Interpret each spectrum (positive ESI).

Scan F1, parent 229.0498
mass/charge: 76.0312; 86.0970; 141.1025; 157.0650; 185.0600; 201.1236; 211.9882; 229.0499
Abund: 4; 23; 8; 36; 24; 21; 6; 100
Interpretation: Losses from the precursor: CO2 to 185.0600. Retention 157 s.

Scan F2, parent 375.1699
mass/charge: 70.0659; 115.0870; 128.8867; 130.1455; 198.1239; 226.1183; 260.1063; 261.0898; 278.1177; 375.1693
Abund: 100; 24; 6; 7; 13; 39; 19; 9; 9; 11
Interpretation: [M+H]+ of C15H26N4O5S; a weak lead is Pro-Gln-Met, CSCCC(NC(=O)C(CCC(N)=O)NC(=O)C1CCCN1)C(=O)O or something close to it. Estimated probability 0.65. Retention 170 s.
Ranked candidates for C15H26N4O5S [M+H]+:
- Pro-Gln-Met, CSCCC(NC(=O)C(CCC(N)=O)NC(=O)C1CCCN1)C(=O)O (0.65)
- something else (0.35)
Peaks:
- 375.1693 = precursor
- 278.1177 = C10H20N3O4S+ (C5H7NO lost)
- 260.1063 = C10H18N3O3S+
- 226.1183 = C10H16N3O3+
- 198.1239 = C9H16N3O2+
- 115.0870 = C5H11N2O+
- 70.0659 = C4H8N+

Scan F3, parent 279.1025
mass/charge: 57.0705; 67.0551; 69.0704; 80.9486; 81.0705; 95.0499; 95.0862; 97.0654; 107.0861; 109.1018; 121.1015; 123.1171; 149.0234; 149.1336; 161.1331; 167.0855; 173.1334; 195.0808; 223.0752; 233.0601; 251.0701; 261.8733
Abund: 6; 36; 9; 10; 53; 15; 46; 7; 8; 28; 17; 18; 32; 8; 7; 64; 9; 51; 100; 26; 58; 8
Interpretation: Ion C18H15O3+, likely [M+H]+ of C18H14O3; structure open. Estimated probability 0.82. Retention 317 s.
Ranked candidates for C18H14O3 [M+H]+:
- 2-ethoxy-3-phenylnaphthalene-1,4-dione, CCOC1=C(c2ccccc2)C(=O)c2ccccc2C1=O (0.35)
- 2-ethoxy-6-phenylnaphthalene-1,4-dione, CCOC1=CC(=O)c2cc(-c3ccccc3)ccc2C1=O (0.05)
- something else (0.60)
Peaks:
- 251.0701 = C16H11O3+ (C2H4 lost)
- 233.0601 = C16H9O2+ (C2H6O lost)
- 223.0752 = C15H11O2+ (C3H4O lost)
- 195.0808 = C14H11O+ (C4H4O2 lost)
- 167.0855 = C13H11+
- 149.0234 = C8H5O3+
- 97.0654 = C6H9O+
- 95.0499 = C6H7O+
- 81.0705 = C6H9+
- 67.0551 = C5H7+

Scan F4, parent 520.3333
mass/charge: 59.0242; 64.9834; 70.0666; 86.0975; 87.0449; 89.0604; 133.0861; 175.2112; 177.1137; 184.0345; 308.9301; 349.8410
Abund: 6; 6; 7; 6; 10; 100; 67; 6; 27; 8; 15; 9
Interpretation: Likely undecaethylene glycol, OCCOCCOCCOCCOCCOCCOCCOCCOCCOCCOCCO (C22H46O12, [M+NH4]+). This scan alone may not settle the call. Estimated probability 0.74. Retention 160 s.
Ranked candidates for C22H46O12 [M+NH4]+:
- undecaethylene glycol, OCCOCCOCCOCCOCCOCCOCCOCCOCCOCCOCCO (0.74)
- something else (0.26)
Peaks:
- 133.0861 = C6H13O3+ (*CCOCCOCCO)
- 89.0604 = C4H9O2+ (*CCOCCO)
- 87.0449 = C4H7O2+

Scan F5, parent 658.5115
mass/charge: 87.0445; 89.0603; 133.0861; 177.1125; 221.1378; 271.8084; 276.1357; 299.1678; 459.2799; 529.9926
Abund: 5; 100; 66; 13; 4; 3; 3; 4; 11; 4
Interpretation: Ion C33H72NO11+, likely [M+NH4]+ of C33H68O11; structure open. Likely class: Organooxygen compounds. Estimated probability 0.78. Retention 361 s.
Ranked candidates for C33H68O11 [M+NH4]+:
- C13-Alcohol-10-ethoxylate, CCCCCCCCCCCCCOCCOCCOCCOCCOCCOCCOCCOCCOCCOCCO (0.23)
- CCCCCCCCCCCC(C)OCCOCCOCCOCCOCCOCCOCCOCCOCCOCCO (0.20)
- CC(C)CCCCCCCCCCOCCOCCOCCOCCOCCOCCOCCOCCOCCOCCO (0.05)
- something else (0.52)
Peaks:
- 459.2799 = C20H43O11+
- 177.1125 = C8H17O4+
- 133.0861 = C6H13O3+
- 89.0603 = C4H9O2+
- 87.0445 = C4H7O2+

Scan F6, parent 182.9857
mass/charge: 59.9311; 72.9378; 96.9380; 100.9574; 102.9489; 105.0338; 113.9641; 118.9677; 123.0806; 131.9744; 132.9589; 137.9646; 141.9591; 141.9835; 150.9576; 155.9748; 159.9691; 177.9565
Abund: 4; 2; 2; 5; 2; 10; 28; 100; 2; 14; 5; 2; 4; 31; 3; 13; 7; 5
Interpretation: Reads as inorganic or metal-containing ion. Estimated probability 0.80. Retention 317 s.

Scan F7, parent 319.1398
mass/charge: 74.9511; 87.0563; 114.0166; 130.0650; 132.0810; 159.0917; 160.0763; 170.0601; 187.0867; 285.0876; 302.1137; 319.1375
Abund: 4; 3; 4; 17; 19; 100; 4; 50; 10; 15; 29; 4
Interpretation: [M+H]+ of C15H18N4O4; probably Trp-Asn, NC(=O)CC(NC(=O)C(N)Cc1c[nH]c2ccccc12)C(=O)O or a near isomer. Estimated probability 0.78. Retention 34 s.
Ranked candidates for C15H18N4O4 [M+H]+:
- Trp-Asn, NC(=O)CC(NC(=O)C(N)Cc1c[nH]c2ccccc12)C(=O)O (0.78)
- something else (0.22)
Peaks:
- 319.1375 = precursor
- 302.1137 = C15H16N3O4+ (NH3 lost)
- 187.0867 = C11H11N2O+
- 170.0601 = C11H8NO+
- 160.0763 = C10H10NO+
- 159.0917 = C10H11N2+
- 132.0810 = C9H10N+
- 130.0650 = C9H8N+

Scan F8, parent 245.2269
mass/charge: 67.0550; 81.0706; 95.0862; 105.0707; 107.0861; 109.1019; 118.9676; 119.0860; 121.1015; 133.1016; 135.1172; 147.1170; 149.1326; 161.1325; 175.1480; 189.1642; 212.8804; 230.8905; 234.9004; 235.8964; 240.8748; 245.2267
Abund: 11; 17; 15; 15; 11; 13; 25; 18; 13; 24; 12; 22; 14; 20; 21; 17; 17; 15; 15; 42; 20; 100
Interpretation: The ion is C18H29+. Estimated probability 0.96. Retention 389 s.
Ranked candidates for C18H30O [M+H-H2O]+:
- octadeca-7,9,12,15-tetraen-6-ol, CCC=CCC=CCC=CC=CC(O)CCCCC (0.14)
- octadeca-4,6,9,12-tetraen-3-ol, CCCCCC=CCC=CCC=CC=CC(O)CC (0.09)
- something else (0.77)
Peaks:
- 245.2267 = precursor
- 189.1642 = C14H21+ (C4H8 lost)
- 175.1480 = C13H19+ (C5H10 lost)
- 161.1325 = C12H17+ (C6H12 lost)
- 149.1326 = C11H17+ (C7H12 lost)
- 147.1170 = C11H15+ (C7H14 lost)
- 135.1172 = C10H15+
- 133.1016 = C10H13+
- 121.1015 = C9H13+
- 119.0860 = C9H11+
- 109.1019 = C8H13+
- 107.0861 = C8H11+
- 105.0707 = C8H9+
- 95.0862 = C7H11+
- 81.0706 = C6H9+
- 67.0550 = C5H7+

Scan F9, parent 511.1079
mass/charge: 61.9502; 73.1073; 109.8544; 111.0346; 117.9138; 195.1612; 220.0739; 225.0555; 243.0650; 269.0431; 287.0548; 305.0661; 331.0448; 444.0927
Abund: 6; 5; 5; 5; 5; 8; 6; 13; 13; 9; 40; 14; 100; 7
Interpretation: Ranked ion formulas (unconfirmed): C16H24N4O13P+, score 0.17. Losses from the precursor: C6H12O6 to 331.0448. Retention 25 s.

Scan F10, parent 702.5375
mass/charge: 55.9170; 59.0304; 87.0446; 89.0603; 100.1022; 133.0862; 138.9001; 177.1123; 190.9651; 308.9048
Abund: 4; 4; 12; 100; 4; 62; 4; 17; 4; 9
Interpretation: Tentative composition C35H76NO12+. Estimated probability 0.58. Retention 360 s.
Ranked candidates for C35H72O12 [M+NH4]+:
- CCCCCCCCCCCCCOCCOCCOCCOCCOCCOCCOCCOCCOCCOCCOCCO (0.41)
- something else (0.59)
Peaks:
- 177.1123 = C8H17O4+
- 133.0862 = C6H13O3+
- 89.0603 = C4H9O2+
- 87.0446 = C4H7O2+

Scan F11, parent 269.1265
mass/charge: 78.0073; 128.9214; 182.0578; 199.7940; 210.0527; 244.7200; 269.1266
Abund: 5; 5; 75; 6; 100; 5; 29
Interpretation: Ion C14H18N2NaO2+, likely [M+Na]+ of C14H18N2O2; structure open. Estimated probability 0.74. Retention 73 s.
Peaks:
- 269.1266 = precursor
- 210.0527 = C11H9NNaO2+ (C3H9N lost)
- 182.0578 = C10H9NNaO+ (C4H9NO lost)

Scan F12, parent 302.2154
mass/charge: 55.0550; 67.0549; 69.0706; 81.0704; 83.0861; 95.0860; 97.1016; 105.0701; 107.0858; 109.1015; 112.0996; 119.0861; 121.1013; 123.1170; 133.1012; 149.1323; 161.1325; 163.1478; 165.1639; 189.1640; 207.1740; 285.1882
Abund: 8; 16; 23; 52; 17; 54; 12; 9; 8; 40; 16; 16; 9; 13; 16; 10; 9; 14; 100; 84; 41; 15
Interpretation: Tentative composition C16H32NO2S+. Estimated probability 0.81. Retention 261 s.
Peaks:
- 285.1882 = C16H29O2S+ (NH3 lost)
- 207.1740 = C14H23O+ (C2H9NOS lost)
- 189.1640 = C14H21+
- 165.1639 = C12H21+
- 163.1478 = C12H19+
- 161.1325 = C12H17+
- 149.1323 = C11H17+
- 133.1012 = C10H13+
- 123.1170 = C9H15+
- 121.1013 = C9H13+
- 119.0861 = C9H11+
- 109.1015 = C8H13+
- 107.0858 = C8H11+
- 105.0701 = C8H9+
- 97.1016 = C7H13+
- 95.0860 = C7H11+
- 83.0861 = C6H11+
- 81.0704 = C6H9+
- 69.0706 = C5H9+
- 67.0549 = C5H7+
- 55.0550 = C4H7+

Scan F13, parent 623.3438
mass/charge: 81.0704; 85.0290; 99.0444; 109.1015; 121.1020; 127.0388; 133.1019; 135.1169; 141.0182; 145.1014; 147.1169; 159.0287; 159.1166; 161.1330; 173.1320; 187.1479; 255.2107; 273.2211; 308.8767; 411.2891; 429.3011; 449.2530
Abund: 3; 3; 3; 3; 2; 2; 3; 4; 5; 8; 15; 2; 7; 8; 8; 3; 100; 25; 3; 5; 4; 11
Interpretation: Ion C33H51O11+, likely [M+H]+ of C33H50O11; structure open. Likely class: Steroids and steroid derivatives. Estimated probability 0.81. Retention 276 s.
Ranked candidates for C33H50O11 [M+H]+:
- CC1C2C(CC3C4CCC5CC(OC6OC(C(=O)O)C(O)C(O)C6O)CCC5(C)C4CCC32C)OC12CCC(C(=O)O)CO2 (in silico) (0.12)
- something else (0.88)
Peaks:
- 449.2530 = C25H37O7+
- 411.2891 = C27H39O3+
- 273.2211 = C19H29O+
- 255.2107 = C19H27+
- 173.1320 = C13H17+
- 161.1330 = C12H17+
- 159.1166 = C12H15+
- 147.1169 = C11H15+
- 145.1014 = C11H13+
- 141.0182 = C6H5O4+
- 135.1169 = C10H15+

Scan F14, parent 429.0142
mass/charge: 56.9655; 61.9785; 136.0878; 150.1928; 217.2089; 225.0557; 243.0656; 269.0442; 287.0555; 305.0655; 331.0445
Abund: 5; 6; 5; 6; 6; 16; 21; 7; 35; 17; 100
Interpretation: Ranked ion formulas (unconfirmed): C18H15Cl2O8+, score 0.46. Retention 29 s.

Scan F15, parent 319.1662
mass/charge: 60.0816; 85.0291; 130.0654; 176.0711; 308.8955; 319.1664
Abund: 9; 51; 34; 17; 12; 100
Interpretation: Tentatively C[N+](C)(C)CC(CC(=O)[O-])OC(=O)Cc1c[nH]c2ccccc12 (C17H22N2O4, [M+H]+). This scan alone may not settle the call. Estimated probability 0.65. Retention 148 s.
Ranked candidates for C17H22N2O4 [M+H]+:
- C[N+](C)(C)CC(CC(=O)[O-])OC(=O)Cc1c[nH]c2ccccc12 (0.65)
- something else (0.35)
Peaks:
- 319.1664 = precursor
- 176.0711 = C10H10NO2+
- 130.0654 = C9H8N+
- 85.0291 = C4H5O2+
- 60.0816 = C3H10N+

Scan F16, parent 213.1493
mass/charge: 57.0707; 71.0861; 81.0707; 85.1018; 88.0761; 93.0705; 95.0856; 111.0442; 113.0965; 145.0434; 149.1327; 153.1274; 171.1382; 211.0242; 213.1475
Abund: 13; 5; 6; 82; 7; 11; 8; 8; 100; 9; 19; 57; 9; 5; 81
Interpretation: Ranked ion formulas (unconfirmed): C12H21O3+, score 0.67. Assuming C12H21O3+: assigned ions: 171.1382 C10H19O2+, 153.1274 C10H17O+, 149.1327 C11H17+, 113.0965 C7H13O+, 111.0442 C6H7O2+, 95.0856 C7H11+, 93.0705 C7H9+, 85.1018 C6H13+, 81.0707 C6H9+, 71.0861 C5H11+, 57.0707 C4H9+. Losses from the precursor: C2H4O2 to 153.1274, CH2O2 + H2O to 149.1327. Retention 221 s.

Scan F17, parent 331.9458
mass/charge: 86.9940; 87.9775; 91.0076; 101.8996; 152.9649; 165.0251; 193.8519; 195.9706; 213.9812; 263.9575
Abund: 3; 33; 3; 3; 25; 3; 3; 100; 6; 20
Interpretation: Reads as inorganic or metal-containing ion. Estimated probability 0.80. Retention 586 s.

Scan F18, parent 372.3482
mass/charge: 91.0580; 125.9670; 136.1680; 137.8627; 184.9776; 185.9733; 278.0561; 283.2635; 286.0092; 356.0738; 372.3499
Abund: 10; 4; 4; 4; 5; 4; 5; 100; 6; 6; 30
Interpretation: Ranked ion formulas (unconfirmed): C22H46NO3+, score 0.29. Retention 339 s.

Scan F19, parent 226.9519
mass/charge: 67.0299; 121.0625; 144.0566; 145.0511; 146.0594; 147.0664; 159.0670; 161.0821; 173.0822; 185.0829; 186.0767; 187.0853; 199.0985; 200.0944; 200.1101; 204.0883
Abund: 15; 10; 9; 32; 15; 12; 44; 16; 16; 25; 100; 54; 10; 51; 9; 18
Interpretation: Unknown. Retention 600 s.

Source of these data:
Sample origin: Homo sapiens
Acquired on: Q Exactive
Sample: material: blood plasma; treatment: anti-inflammatory diet; method: C18 reverse phase, ESI positive, Q Exactive; time: visit T3; clinical group: rheumatoid arthritis; extract: methanol-water (1:1)
Project: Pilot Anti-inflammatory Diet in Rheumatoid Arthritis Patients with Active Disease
Keywords: rheumatoid arthritis, diet
Repository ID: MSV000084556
